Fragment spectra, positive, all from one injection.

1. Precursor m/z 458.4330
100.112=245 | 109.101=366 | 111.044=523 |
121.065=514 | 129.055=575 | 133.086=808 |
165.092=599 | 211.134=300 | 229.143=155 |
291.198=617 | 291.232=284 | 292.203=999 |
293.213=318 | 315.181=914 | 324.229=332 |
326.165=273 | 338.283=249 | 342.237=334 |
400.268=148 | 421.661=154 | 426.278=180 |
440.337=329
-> Small ions: 165.092 C10H13O2+, 133.086 C6H13O3+, 129.055 C6H9O3+, 121.065 C8H9O+, 109.101 C8H13+, 100.112 C6H14N+. RT 11.8 min.

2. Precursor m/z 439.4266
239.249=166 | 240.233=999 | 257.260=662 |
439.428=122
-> Likely formula C27H54N2O2 ([M+H]+, ion C27H55N2O2+). Confidence 0.80. RT 12.8 min.
Assigned peaks: m/z 239.249 C15H31N2+; m/z 240.233 C15H30NO+; m/z 257.260 C15H33N2O+; m/z 439.428 precursor
Chance of each structure for C27H54N2O2 [M+H]+: N-[3-(dodecanoylamino)propyl]dodecanamide, CCCCCCCCCCCC(=O)NCCCNC(=O)CCCCCCCCCCC 22%; N-[2-(dodecanoylamino)propyl]dodecanamide, CCCCCCCCCCCC(=O)NCC(C)NC(=O)CCCCCCCCCCC 8%; something else 70%

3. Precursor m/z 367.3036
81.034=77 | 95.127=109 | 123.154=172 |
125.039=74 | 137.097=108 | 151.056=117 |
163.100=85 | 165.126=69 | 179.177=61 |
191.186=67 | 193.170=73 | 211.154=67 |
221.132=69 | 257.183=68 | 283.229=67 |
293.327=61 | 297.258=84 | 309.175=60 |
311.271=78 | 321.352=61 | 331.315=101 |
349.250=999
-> Small ions: 137.097 C9H13O+, 81.034 C5H5O+. RT 12.8 min.

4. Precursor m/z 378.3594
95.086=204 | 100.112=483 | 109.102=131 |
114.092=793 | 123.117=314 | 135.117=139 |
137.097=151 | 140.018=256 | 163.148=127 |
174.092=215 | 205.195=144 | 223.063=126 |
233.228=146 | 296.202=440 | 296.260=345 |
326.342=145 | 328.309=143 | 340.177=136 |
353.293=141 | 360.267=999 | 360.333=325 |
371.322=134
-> Best ion formula, uncertain: C21H48NO4+. Another ion of the same compound would help confirm this. RT 10.8 min.

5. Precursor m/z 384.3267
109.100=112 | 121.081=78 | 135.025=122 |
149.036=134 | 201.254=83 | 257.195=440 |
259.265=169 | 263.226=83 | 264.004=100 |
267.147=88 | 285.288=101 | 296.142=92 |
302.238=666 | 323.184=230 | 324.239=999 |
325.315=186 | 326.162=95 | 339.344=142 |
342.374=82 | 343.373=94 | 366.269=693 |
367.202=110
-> Best ion formula, uncertain: C24H43NNaO+. Another ion of the same compound would help confirm this. Some main peaks are unassigned, so the spectrum may be mixed. RT 11.4 min.

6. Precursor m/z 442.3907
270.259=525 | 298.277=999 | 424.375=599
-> Best ion formula, uncertain: C26H52NO4+. Some main peaks are unassigned, so the spectrum may be mixed. RT 10.8 min.

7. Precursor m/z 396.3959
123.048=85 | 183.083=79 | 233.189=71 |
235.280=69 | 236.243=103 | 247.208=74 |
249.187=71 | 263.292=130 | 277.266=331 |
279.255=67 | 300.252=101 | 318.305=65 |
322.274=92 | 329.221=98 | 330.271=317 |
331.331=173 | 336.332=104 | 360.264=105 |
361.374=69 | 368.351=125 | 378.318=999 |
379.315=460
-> No annotation. RT 12.8 min.

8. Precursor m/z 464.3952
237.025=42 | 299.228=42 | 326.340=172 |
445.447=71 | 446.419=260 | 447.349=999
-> Best ion formula, uncertain: C25H54NO6+. A better scan would help confirm this. Some main peaks are unassigned, so the spectrum may be mixed. RT 11.3 min.

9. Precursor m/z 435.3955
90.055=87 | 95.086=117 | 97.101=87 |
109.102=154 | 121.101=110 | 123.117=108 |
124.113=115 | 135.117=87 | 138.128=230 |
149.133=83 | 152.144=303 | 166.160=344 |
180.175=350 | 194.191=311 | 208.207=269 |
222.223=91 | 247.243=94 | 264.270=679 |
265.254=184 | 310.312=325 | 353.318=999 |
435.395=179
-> Best ion formula, uncertain: C27H51N2O2+. Confidence 0.70. RT 12.8 min.
Assigned peaks: m/z 90.055 C3H8NO2+; m/z 95.086 C7H11+; m/z 97.101 C7H13+; m/z 109.102 C8H13+; m/z 121.101 C9H13+; m/z 123.117 C9H15+; m/z 124.113 C8H14N+; m/z 135.117 C10H15+; m/z 138.128 C9H16N+; m/z 149.133 C11H17+; m/z 152.144 C10H18N+; m/z 166.160 C11H20N+; m/z 180.175 C12H22N+; m/z 194.191 C13H24N+; m/z 208.207 C14H26N+; m/z 222.223 C15H28N+; m/z 247.243 C18H31+; m/z 264.270 C18H34N+; m/z 265.254 C18H33O+; m/z 310.312 C20H40NO+; m/z 353.318 C21H41N2O2+; m/z 435.395 precursor

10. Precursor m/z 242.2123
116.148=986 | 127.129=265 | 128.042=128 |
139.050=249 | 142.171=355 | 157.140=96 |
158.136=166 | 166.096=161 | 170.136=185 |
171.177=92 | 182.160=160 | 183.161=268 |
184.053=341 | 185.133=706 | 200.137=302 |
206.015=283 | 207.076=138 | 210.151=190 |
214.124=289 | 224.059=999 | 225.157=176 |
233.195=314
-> Best ion formula, uncertain: C14H28NO2+. Some main peaks are unassigned, so the spectrum may be mixed. RT 11.0 min.

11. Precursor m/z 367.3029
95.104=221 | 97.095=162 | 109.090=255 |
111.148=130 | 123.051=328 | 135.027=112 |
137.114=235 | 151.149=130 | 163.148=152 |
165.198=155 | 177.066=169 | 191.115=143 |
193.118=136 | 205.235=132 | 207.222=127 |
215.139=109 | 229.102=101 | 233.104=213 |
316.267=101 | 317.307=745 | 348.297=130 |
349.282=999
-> Small ions: 163.148 C12H19+, 151.149 C11H19+. RT 12.0 min.

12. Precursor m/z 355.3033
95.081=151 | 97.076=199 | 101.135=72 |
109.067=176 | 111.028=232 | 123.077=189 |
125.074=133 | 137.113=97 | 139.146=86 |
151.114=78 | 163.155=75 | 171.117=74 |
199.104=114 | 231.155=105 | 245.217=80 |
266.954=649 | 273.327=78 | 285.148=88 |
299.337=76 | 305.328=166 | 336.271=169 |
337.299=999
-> Small ions: 163.155 C6H19N4O+. RT 12.0 min.

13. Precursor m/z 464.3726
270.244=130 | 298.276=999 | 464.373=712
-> Best ion formula, uncertain: C26H51NNaO4+. Another ion of the same compound would help confirm this. Confidence 0.87. RT 10.9 min.
Assigned peaks: m/z 270.244 C16H32NO2+; m/z 298.276 C18H36NO2+; m/z 464.373 precursor

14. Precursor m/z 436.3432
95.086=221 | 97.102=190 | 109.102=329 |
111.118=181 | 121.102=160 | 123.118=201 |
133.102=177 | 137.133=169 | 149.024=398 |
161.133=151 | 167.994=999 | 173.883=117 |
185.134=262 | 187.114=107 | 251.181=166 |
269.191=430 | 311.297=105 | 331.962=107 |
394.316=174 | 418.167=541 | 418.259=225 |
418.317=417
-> Best ion formula, uncertain: C26H46NO4+. RT 11.9 min.

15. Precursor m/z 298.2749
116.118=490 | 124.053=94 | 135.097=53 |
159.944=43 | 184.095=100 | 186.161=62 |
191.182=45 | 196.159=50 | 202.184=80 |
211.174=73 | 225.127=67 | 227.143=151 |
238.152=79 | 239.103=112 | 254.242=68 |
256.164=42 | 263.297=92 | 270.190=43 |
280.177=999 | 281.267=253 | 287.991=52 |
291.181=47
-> Best ion formula, uncertain: C18H36NO2+. Some main peaks are unassigned, so the spectrum may be mixed. RT 12.9 min.

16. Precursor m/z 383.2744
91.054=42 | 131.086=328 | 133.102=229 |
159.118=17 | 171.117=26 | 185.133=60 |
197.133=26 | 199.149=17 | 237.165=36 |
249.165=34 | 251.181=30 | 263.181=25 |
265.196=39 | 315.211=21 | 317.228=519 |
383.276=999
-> Candidate ion formulas, none certain: C29H35+ (score 0.83, explains 100%). Assuming C29H35+: fragments: 317.228 C24H29+, 315.211 C24H27+, 265.196 C20H25+, 263.181 C20H23+, 251.181 C19H23+, 249.165 C19H21+, 237.165 C18H21+, 197.133 C15H17+, 185.133 C14H17+, 171.117 C13H15+, 133.102 C10H13+, 131.086 C10H11+, 91.054 C7H7+. RT 12.3 min.

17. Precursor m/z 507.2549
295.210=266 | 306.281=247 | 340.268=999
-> Candidate ion formulas, none certain: C26H39N2O6S+ (score 0.17, explains 100%). RT 12.3 min.

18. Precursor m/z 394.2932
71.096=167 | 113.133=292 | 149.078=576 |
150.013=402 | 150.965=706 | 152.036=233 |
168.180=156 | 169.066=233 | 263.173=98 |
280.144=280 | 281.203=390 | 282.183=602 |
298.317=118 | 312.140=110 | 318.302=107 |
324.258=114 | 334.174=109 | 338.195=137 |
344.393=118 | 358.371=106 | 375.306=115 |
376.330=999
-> Small ions: 113.133 C8H17+. RT 12.0 min.

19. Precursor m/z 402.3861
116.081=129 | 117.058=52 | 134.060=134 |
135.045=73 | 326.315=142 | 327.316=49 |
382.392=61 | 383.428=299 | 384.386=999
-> Best ion formula, uncertain: C24H50NO3+. The selected precursor is its M+2 isotope peak. RT 11.8 min.

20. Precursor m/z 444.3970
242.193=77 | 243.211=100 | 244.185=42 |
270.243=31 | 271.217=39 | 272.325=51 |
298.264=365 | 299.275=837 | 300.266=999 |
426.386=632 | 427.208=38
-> Best ion formula, uncertain: C26H52NO4+. The selected precursor is its M+2 isotope peak. RT 11.0 min.

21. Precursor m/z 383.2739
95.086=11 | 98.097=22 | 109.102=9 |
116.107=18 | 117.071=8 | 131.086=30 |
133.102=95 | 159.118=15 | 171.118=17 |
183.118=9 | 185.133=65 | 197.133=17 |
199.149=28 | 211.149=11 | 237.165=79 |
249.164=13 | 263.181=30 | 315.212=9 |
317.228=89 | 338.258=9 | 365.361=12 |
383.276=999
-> Small ions: 171.118 C13H15+, 159.118 C12H15+, 133.102 C10H13+, 131.086 C10H11+, 117.071 C9H9+, 116.107 C6H14NO+, 109.102 C8H13+, 98.097 C6H12N+, 95.086 C7H11+. Candidate ion formulas, none certain: C21H39N2O2S+ (score 0.09, explains 90%). RT 12.8 min.

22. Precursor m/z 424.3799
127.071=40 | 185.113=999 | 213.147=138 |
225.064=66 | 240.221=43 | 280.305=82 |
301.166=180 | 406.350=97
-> Ion formula C26H50NO3+; adduct and structure open. Another ion of the same compound would help confirm this. Some main peaks are unassigned, so the spectrum may be mixed. RT 10.9 min.

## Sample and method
Source: Homo sapiens
MS platform: LTQ Orbitrap Velos
Material: cells
Treatment: SARS-CoV-2 infection (USA-WA1/2020)
Time: 24 h
Strain: HEK293T-ACE2
Dataset: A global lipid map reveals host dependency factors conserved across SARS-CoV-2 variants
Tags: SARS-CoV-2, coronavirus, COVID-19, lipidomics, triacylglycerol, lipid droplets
